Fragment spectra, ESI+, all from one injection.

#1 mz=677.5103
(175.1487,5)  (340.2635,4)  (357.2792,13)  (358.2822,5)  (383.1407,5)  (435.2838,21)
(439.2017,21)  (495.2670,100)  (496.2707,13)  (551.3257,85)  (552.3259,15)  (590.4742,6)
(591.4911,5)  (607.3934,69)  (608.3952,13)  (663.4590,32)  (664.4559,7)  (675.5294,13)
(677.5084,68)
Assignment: The ion is C37H70N2NaO7+. This ion alone may not settle the call. Some main peaks are unassigned, so the spectrum may be mixed. Elutes at 15.3 min.

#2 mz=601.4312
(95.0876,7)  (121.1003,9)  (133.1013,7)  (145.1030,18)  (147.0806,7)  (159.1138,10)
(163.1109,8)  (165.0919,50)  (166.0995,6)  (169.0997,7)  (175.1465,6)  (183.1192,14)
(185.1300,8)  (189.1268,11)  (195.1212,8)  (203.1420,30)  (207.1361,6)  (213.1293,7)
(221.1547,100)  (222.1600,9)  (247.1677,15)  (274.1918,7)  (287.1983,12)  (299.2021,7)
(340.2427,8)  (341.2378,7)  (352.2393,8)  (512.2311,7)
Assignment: Fragments with one fitting formula: 133.1013 C10H13+, 121.1003 C9H13+. Elutes at 12.8 min.

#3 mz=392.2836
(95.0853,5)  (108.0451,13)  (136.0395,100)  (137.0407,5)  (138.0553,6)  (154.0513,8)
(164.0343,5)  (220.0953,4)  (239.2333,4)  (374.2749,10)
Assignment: Candidate ion formulas, none certain: C20H42NO4S+ 0.72. Top candidate: [M+H]+ of C20H41NO4S. Assuming C20H42NO4S+: assigned ions: 138.0553 C7H8NO2+, 108.0451 C6H6NO+, 95.0853 C7H11+. Elutes at 11.3 min.

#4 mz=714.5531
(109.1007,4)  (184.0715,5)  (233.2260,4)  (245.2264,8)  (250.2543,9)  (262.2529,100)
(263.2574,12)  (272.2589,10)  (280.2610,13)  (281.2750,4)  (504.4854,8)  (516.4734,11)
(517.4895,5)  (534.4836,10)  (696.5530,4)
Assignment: Tentatively the lipid HexCer 34:2;O3 (C40H75NO9, [M+H]+). A better scan would help confirm this. (p = 0.91). Elutes at 13.3 min.
Assigned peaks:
  109.1007 C8H13+
  233.2260 C17H29+
  245.2264 C18H29+
  262.2529 C18H32N+
  272.2589 C16H34NO2+

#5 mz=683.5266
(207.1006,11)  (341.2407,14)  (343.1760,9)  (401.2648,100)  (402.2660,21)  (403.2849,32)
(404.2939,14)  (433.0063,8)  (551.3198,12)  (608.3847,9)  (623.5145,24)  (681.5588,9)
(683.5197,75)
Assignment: Ion C41H72NaO6+, likely [M+Na]+ of C41H72O6; structure open. A better scan would help confirm this. (p = 0.75). Elutes at 16.9 min.
Assigned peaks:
  207.1006 C12H15O3+
  401.2648 C23H38NaO4+
  403.2849 C25H39O4+
  404.2939 C25H40O4+•
  683.5197 precursor

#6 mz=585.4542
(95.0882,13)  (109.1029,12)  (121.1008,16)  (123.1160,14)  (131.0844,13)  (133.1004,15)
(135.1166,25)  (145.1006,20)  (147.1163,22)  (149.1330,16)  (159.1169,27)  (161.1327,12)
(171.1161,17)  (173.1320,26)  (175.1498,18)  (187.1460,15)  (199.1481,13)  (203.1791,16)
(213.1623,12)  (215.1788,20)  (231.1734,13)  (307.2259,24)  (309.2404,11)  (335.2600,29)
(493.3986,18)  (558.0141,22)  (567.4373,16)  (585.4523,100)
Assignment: The ion is C37H61O5+. (p = 1.00). Elutes at 13.4 min.
Assigned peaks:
  121.1008 C9H13+
  123.1160 C9H15+
  133.1004 C10H13+
  135.1166 C10H15+
  145.1006 C11H13+
  147.1163 C11H15+
  149.1330 C11H17+
  159.1169 C12H15+
  161.1327 C12H17+
  171.1161 C13H15+
  173.1320 C13H17+
  199.1481 C15H19+
  203.1791 C15H23+
  215.1788 C16H23+
  231.1734 C16H23O+
  307.2259 C19H31O3+
  585.4523 precursor

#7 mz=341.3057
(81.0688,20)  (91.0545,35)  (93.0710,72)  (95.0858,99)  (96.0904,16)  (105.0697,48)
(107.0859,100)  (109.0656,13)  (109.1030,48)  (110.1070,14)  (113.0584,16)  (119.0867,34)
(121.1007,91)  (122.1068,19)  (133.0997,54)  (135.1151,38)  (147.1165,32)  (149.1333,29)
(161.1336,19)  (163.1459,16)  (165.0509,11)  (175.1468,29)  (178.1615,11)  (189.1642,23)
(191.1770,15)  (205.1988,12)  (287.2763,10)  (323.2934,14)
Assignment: The ion is C21H41O3+. A better scan would help confirm this. Elutes at 9.3 min.

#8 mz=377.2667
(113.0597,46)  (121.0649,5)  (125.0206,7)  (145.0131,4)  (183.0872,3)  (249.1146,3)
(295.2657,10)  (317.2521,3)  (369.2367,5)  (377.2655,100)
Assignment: Ion C21H38NaO4+, likely [M+Na]+ of C21H38O4; structure open. A better scan would help confirm this. (p = 0.89). Elutes at 11.2 min.
Assigned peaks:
  113.0597 C6H9O2+
  121.0649 C8H9O+
  125.0206 C4H6NaO3+
  377.2655 precursor

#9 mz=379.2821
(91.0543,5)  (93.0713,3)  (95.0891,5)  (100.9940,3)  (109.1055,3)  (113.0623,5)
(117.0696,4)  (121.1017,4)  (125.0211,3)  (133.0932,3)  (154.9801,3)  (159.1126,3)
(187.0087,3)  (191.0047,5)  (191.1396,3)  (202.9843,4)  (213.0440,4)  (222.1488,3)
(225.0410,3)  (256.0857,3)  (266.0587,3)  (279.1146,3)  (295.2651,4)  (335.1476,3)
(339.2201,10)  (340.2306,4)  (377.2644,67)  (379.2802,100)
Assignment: The ion is C21H40NaO4+. This ion alone may not settle the call. Elutes at 10.9 min.

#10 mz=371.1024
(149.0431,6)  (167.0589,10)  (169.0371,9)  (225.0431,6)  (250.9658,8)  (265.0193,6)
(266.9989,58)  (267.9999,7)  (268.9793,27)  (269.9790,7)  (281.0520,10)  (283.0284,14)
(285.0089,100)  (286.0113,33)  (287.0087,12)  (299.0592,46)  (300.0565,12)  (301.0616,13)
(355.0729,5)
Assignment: Likely siloxane background ion. (p = 0.95). Elutes at 12.1 min.

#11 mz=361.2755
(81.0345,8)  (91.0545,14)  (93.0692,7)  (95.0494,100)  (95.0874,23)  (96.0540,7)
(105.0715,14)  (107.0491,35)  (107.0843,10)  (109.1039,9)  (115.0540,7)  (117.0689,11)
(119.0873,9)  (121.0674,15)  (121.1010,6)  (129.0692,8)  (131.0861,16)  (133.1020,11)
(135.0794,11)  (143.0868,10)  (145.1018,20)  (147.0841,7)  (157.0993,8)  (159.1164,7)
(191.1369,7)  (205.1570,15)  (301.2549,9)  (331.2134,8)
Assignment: Tentative composition C23H37O3+. A better scan would help confirm this. (p = 0.83). Elutes at 10.5 min.
Assigned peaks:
  91.0545 C7H7+
  93.0692 C7H9+
  95.0494 C6H7O+
  107.0491 C7H7O+
  115.0540 C9H7+
  117.0689 C9H9+
  121.1010 C9H13+
  129.0692 C10H9+
  131.0861 C10H11+
  133.1020 C10H13+
  145.1018 C11H13+
  159.1164 C12H15+

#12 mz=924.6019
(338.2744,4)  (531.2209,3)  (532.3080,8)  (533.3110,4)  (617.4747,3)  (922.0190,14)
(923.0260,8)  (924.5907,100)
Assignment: Tentative composition C50H87NO12P+. A better scan would help confirm this. Elutes at 13.8 min.

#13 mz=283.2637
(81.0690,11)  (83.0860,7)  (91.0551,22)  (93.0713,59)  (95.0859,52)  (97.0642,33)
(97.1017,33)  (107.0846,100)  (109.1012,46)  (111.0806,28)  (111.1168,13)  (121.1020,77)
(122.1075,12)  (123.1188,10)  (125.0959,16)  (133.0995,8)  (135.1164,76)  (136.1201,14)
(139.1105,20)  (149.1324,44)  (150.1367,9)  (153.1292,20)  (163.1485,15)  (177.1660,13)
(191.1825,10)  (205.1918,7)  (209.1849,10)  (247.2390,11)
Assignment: Ion C18H35O2+, likely [M+H]+ of C18H34O2; structure open. (p = 0.86). Elutes at 8.9 min.
Assigned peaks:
  81.0690 C6H9+
  83.0860 C6H11+
  91.0551 C7H7+
  95.0859 C7H11+
  97.0642 C6H9O+
  97.1017 C7H13+
  107.0846 C8H11+
  109.1012 C8H13+
  111.0806 C7H11O+
  111.1168 C8H15+
  121.1020 C9H13+
  125.0959 C8H13O+
  135.1164 C10H15+
  149.1324 C11H17+

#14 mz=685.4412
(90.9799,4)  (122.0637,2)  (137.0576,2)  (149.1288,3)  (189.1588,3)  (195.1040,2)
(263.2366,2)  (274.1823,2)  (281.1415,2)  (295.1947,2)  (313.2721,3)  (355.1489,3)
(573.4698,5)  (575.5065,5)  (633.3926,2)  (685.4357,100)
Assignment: Tentative composition C42H63NaO4P+. This ion alone may not settle the call. Elutes at 15.1 min.

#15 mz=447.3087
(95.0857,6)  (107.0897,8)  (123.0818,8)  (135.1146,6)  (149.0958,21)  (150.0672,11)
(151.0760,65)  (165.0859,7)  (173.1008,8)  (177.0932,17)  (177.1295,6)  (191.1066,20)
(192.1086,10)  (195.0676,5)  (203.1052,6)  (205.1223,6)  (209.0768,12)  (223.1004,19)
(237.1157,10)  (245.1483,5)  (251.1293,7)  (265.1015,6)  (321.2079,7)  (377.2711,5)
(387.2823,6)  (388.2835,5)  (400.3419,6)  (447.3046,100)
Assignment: Fragments with one fitting formula: 151.0760 C9H11O2+, 95.0857 C7H11+. Elutes at 11.9 min.

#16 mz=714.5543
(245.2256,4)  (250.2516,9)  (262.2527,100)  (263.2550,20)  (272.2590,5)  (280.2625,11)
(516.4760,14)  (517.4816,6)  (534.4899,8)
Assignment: Ion C40H76NO9+, likely [M+H]+ of C40H75NO9; structure open. (p = 0.99). Elutes at 13.4 min.
Assigned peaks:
  245.2256 C18H29+
  250.2516 C17H32N+
  262.2527 C18H32N+
  272.2590 C16H34NO2+
  280.2625 C18H34NO+
  516.4760 C34H62NO2+
  534.4899 C34H64NO3+

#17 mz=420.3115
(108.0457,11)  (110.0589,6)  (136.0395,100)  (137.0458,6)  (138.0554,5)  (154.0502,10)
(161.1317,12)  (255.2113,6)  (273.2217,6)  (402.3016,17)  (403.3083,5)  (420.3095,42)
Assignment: [M+H]+ of C25H41NO4; probably 2-hydroxy-5-(octadecanoylamino)benzoic acid, CCCCCCCCCCCCCCCCCC(=O)Nc1ccc(O)c(C(=O)O)c1 or a near isomer. Class: Benzene and substituted derivatives. (p = 0.74). Elutes at 12.6 min.
Possible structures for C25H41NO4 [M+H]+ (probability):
  2-hydroxy-5-(octadecanoylamino)benzoic acid, CCCCCCCCCCCCCCCCCC(=O)Nc1ccc(O)c(C(=O)O)c1 0.74
  not listed 0.26
Assigned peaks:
  136.0395 C7H6NO2+
  138.0554 C7H8NO2+
  154.0502 C7H8NO3+
  161.1317 C12H17+
  255.2113 C19H27+
  273.2217 C19H29O+
  402.3016 C25H40NO3+ loss of H2O
  420.3095 precursor

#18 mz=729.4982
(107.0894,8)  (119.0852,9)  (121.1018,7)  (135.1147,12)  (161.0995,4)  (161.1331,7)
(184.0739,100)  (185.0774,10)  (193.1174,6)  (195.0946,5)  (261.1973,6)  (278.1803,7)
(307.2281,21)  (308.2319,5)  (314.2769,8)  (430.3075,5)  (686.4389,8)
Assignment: Fragments with one fitting formula: 161.1331 C12H17+, 121.1018 C9H13+, 119.0852 C9H11+. Elutes at 13.2 min.

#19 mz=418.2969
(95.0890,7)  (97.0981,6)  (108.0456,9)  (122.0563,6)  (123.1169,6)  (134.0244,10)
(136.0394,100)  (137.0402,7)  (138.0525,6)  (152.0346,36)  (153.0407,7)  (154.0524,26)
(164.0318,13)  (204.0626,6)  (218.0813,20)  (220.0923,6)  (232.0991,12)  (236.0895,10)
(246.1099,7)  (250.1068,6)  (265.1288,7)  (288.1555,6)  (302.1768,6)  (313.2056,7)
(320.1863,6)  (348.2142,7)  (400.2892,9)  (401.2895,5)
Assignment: Tentative composition C25H40NO4+. A better scan would help confirm this. (p = 0.79). Elutes at 11.6 min.
Assigned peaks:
  123.1169 C9H15+
  134.0244 C7H4NO2+
  136.0394 C7H6NO2+
  152.0346 C7H6NO3+
  218.0813 C12H12NO3+
  250.1068 C13H16NO4+
  320.1863 C18H26NO4+ loss of C7H14

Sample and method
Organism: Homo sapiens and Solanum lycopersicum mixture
Acquired on: maXis
This injection: serum percent: 0; material: mixture of human serum (NIST SRM 1950), human fecal extracts and tomato seedling extract; extract: 70/30 methanol/water, SPE Oasis HLB
Data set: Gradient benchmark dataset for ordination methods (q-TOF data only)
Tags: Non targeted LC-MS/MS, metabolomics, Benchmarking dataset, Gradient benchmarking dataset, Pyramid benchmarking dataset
